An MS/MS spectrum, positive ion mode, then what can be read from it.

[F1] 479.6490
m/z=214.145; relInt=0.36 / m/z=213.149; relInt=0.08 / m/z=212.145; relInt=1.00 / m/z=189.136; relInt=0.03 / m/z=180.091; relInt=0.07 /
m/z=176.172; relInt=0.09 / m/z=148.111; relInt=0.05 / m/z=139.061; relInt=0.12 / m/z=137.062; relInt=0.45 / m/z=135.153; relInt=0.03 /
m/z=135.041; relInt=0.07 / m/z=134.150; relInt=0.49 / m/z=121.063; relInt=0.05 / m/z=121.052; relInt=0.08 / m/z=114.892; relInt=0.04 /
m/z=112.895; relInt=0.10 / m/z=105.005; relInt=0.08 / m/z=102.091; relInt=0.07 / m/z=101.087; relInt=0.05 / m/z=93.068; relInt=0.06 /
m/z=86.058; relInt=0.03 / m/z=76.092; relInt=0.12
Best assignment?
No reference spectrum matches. Formula: undetermined. Fragments with one fitting formula: 139.061 C5H7N4O+, 102.091 C5H12NO+. RT = 6.3 min

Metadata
Sample: run type: blank; method: in-house method, reversed-phase LC-HRMS
Accession: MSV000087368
